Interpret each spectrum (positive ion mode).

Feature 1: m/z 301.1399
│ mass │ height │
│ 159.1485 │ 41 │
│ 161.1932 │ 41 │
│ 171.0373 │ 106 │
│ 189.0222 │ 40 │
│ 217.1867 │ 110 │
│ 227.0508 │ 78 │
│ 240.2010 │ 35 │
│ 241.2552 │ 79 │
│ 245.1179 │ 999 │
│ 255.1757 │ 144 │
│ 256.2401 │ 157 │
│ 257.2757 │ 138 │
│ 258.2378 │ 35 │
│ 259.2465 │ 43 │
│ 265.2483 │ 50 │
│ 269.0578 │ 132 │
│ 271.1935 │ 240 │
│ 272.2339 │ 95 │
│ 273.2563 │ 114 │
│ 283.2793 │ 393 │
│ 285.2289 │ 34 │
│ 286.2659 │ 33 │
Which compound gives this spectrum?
The ion is C16H22NaO4+. This ion alone may not settle the call. Some main peaks are unassigned, so the spectrum may be mixed. Observed at 11.9 min.

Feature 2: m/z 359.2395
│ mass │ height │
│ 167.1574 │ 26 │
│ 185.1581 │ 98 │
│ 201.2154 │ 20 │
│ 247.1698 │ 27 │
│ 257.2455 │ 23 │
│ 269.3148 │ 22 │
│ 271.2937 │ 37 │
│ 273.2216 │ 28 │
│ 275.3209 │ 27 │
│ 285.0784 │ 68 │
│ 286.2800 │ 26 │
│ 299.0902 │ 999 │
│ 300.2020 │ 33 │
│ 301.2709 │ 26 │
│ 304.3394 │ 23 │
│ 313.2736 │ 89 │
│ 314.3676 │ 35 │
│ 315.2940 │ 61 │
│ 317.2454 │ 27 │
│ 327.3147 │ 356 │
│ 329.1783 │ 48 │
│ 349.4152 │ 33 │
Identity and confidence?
Likely siloxane background ion. A better scan would help confirm this. Observed at 11.9 min.

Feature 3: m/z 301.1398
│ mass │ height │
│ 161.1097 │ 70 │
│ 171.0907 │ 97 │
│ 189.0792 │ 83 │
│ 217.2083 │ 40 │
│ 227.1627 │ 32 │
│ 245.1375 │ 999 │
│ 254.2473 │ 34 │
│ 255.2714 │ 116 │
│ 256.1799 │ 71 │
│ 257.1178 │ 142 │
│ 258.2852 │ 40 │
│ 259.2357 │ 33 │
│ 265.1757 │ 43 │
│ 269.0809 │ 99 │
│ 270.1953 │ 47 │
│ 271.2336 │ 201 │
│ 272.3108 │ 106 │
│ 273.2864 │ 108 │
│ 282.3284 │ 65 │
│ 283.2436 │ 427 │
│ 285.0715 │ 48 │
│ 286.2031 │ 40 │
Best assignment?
The ion is C16H22NaO4+. This ion alone may not settle the call. Some main peaks are unassigned, so the spectrum may be mixed. Observed at 12.0 min.

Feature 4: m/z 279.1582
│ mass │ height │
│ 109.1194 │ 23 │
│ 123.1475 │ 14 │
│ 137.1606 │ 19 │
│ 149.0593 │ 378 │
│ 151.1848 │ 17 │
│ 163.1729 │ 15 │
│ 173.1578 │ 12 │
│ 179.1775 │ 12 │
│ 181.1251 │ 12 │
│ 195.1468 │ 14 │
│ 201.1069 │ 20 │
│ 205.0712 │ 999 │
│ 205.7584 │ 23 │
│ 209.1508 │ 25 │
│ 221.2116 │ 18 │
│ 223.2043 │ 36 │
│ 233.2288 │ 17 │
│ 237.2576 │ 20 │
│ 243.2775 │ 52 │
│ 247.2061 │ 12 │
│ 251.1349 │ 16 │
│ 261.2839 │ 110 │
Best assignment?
Ion formula probably C16H23O4+. Some main peaks are unassigned, so the spectrum may be mixed. Observed at 12.0 min.

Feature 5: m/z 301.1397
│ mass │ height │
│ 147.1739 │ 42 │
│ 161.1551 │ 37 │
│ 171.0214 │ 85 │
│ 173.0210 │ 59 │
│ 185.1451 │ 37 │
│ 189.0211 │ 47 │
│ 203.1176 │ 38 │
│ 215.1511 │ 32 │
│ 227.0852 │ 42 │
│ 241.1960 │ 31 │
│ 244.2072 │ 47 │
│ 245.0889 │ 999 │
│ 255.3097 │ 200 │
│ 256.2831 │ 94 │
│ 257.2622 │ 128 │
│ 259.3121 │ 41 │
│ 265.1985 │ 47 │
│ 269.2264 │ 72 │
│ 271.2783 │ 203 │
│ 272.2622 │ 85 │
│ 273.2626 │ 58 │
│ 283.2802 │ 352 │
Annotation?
Ion formula probably C16H22NaO4+. This ion alone may not settle the call. Some main peaks are unassigned, so the spectrum may be mixed. Observed at 12.0 min.

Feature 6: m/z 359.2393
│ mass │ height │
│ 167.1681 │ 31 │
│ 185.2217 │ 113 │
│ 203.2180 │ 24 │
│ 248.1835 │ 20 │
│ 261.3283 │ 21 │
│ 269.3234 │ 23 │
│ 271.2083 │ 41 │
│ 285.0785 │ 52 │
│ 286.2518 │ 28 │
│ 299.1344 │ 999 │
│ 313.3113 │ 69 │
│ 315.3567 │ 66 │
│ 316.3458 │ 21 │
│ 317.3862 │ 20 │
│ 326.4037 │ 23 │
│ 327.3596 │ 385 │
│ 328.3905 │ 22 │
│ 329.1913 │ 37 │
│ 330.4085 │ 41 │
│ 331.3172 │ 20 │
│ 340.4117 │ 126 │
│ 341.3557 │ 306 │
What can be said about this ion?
Likely siloxane background ion. A better scan would help confirm this. Observed at 12.0 min.

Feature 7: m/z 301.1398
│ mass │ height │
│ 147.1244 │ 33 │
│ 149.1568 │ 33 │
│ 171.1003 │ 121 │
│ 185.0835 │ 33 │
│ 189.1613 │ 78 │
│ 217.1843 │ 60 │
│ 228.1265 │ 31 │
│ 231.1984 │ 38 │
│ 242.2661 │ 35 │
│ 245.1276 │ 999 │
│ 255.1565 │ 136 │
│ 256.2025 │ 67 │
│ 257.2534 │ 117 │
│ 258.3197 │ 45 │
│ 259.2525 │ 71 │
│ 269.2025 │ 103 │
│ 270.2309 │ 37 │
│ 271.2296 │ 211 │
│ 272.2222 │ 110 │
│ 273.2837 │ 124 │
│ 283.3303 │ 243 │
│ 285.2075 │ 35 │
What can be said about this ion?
The ion is C16H22NaO4+. This ion alone may not settle the call. Some main peaks are unassigned, so the spectrum may be mixed. Observed at 12.0 min.

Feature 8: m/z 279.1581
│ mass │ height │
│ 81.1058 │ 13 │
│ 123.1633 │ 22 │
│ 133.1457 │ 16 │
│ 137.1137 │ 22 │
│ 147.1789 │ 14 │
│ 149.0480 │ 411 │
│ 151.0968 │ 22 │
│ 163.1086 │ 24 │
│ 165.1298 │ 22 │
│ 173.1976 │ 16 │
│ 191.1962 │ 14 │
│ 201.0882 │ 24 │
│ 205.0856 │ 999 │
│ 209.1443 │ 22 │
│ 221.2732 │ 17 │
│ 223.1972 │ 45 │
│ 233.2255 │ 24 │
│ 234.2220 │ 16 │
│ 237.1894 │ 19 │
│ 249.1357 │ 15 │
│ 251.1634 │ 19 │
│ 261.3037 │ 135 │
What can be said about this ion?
C16H23O4+; most likely C16H22O4 as [M+H]+. No structure assigned. A better scan would help confirm this. Observed at 12.0 min.
Candidates for C16H22O4 [M+H]+, with the chance of each: Dibutyl phthalate, CCCCOC(=O)c1ccccc1C(=O)OCCCC: 0.13; di-sec-butyl phthalate, CCC(C)OC(=O)c1ccccc1C(=O)OC(C)CC: 0.03; none of these: 0.84
Peak assignments: m/z 205.0856 C12H13O3+ loss of C4H10O

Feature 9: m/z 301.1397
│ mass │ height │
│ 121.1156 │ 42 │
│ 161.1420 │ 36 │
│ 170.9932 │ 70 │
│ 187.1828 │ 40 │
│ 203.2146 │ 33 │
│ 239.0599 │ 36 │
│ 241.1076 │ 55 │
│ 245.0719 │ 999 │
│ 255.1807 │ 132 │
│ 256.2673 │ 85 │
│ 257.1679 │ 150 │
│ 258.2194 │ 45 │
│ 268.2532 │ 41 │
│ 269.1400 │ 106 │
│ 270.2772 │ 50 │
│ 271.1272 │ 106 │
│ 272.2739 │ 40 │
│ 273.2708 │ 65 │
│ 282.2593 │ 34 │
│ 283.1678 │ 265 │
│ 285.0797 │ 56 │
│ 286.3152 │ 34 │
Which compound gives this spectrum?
Ion formula probably C16H22NaO4+. This ion alone may not settle the call. Some main peaks are unassigned, so the spectrum may be mixed. Observed at 12.0 min.

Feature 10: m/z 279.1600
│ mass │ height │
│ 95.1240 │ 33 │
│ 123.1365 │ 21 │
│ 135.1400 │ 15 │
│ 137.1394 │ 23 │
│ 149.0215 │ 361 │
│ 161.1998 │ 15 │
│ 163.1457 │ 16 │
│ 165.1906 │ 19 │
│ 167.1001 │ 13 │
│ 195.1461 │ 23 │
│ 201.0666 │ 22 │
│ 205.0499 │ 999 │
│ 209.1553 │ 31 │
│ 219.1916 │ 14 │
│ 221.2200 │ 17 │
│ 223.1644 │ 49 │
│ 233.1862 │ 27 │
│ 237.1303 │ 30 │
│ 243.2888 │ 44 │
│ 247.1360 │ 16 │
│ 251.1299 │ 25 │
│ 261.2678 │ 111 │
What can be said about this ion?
Ion formula probably C16H23O4+. A better scan would help confirm this. Some main peaks are unassigned, so the spectrum may be mixed. Observed at 12.0 min.

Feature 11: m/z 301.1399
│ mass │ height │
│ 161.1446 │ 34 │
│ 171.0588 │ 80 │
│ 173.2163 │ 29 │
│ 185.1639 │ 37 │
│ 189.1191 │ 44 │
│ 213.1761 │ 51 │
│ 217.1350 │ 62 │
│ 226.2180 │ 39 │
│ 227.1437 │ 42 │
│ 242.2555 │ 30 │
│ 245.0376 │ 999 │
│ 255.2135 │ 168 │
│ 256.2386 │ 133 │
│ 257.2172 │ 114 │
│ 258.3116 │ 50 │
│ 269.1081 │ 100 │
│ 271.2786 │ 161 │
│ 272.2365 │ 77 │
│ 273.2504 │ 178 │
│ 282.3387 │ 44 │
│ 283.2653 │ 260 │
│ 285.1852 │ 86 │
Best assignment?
Ion formula probably C16H22NaO4+. This ion alone may not settle the call. Some main peaks are unassigned, so the spectrum may be mixed. Observed at 12.0 min.

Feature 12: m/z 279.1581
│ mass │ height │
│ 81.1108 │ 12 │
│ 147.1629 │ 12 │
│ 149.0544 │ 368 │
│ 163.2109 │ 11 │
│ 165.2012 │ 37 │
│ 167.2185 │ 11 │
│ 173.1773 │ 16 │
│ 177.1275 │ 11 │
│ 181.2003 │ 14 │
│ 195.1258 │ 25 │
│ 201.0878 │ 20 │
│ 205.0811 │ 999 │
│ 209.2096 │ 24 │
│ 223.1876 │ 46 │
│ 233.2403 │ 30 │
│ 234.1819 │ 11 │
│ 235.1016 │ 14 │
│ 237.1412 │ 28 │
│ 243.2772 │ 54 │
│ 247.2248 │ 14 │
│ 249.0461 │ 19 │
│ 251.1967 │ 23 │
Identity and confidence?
Ion formula probably C16H23O4+. A better scan would help confirm this. Some main peaks are unassigned, so the spectrum may be mixed. Observed at 12.0 min.

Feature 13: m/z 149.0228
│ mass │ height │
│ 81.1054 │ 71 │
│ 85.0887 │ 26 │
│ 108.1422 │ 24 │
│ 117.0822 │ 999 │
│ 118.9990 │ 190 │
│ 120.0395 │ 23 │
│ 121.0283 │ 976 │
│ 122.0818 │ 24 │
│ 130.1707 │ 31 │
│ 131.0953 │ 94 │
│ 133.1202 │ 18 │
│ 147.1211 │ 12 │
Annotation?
Ion formula probably C8H5O3+. Possibly formed in the source. Some main peaks are unassigned, so the spectrum may be mixed. Observed at 12.0 min.

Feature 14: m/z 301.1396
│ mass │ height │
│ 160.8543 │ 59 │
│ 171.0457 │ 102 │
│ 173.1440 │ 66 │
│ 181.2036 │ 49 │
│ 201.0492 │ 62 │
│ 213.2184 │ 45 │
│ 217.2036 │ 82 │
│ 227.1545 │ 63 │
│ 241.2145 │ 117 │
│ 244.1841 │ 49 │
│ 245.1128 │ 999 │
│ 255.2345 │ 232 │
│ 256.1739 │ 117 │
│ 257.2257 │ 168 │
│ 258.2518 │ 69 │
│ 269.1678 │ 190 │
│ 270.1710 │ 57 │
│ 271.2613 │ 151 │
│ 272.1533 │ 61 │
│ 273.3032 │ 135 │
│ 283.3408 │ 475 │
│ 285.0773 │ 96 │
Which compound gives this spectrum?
Ion formula probably C16H22NaO4+. This ion alone may not settle the call. Some main peaks are unassigned, so the spectrum may be mixed. Observed at 12.0 min.

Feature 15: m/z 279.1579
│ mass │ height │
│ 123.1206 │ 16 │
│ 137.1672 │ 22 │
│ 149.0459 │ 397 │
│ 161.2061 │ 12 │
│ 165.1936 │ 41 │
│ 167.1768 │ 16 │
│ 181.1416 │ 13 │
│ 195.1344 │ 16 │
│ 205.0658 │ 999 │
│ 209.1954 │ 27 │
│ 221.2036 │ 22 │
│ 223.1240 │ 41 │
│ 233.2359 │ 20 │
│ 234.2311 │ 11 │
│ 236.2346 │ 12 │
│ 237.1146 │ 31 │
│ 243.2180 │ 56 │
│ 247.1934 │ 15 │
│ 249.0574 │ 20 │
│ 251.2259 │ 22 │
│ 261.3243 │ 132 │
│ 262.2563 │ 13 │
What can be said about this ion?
Ion formula probably C16H23O4+. A better scan would help confirm this. Some main peaks are unassigned, so the spectrum may be mixed. Observed at 12.1 min.

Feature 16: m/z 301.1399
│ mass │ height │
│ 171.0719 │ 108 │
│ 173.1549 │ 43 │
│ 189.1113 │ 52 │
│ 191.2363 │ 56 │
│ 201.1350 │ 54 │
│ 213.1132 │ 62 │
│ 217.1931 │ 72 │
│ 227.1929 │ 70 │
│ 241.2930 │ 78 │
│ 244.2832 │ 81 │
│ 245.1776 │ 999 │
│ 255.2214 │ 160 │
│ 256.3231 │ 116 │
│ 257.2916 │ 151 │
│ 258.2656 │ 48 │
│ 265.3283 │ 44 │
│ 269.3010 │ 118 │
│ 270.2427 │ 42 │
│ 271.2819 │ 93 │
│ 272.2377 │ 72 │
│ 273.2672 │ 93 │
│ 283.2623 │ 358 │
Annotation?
Ion formula probably C16H22NaO4+. This ion alone may not settle the call. Some main peaks are unassigned, so the spectrum may be mixed. Observed at 12.1 min.

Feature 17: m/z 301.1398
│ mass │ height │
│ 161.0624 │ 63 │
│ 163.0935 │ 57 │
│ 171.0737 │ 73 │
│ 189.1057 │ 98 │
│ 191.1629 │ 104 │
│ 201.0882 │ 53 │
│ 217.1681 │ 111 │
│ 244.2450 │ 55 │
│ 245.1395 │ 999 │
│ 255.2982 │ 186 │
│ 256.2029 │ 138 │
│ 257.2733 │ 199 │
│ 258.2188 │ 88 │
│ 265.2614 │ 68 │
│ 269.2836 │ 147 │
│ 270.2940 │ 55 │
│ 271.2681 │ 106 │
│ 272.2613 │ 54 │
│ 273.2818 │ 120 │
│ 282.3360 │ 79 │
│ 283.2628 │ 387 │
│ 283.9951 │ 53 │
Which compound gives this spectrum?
Ion formula probably C16H22NaO4+. This ion alone may not settle the call. Some main peaks are unassigned, so the spectrum may be mixed. Observed at 12.1 min.

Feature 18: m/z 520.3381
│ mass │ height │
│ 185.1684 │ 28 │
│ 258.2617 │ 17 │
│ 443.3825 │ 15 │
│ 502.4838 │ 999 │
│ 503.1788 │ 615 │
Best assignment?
Ion formula probably C26H51NO7P+. A better scan would help confirm this. Some main peaks are unassigned, so the spectrum may be mixed. Observed at 12.2 min.

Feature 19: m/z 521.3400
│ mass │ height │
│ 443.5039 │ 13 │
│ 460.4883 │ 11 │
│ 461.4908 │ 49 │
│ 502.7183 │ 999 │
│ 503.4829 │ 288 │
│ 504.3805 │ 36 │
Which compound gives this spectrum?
Ion formula probably C26H51NO7P+. What was isolated is the M+1 isotope of that ion. Observed at 12.3 min.

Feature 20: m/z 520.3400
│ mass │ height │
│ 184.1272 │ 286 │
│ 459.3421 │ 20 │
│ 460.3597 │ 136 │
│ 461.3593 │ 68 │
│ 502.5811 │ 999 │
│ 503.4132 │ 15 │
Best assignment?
Ion formula probably C26H51NO7P+. A better scan would help confirm this. Some main peaks are unassigned, so the spectrum may be mixed. Observed at 12.4 min.

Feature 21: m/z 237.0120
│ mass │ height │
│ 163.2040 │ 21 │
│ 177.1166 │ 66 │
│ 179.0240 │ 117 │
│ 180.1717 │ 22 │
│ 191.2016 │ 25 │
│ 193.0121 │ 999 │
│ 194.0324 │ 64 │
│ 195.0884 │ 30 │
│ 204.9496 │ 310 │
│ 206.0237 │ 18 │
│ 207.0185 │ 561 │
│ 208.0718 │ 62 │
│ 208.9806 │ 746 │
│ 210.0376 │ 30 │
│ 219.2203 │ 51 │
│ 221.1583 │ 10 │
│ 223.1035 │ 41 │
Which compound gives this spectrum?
Likely inorganic or metal-containing ion. A better scan would help confirm this. Observed at 12.7 min.

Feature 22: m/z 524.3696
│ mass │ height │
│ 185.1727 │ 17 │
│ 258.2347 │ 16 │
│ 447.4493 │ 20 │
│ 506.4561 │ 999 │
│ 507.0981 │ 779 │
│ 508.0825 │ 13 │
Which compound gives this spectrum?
Ion formula probably C26H55NO7P+. Some main peaks are unassigned, so the spectrum may be mixed. Observed at 12.7 min.

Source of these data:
Instrument: LTQ Orbitrap Velos (Thermo Scientific)
Run type: pooled QC
Study: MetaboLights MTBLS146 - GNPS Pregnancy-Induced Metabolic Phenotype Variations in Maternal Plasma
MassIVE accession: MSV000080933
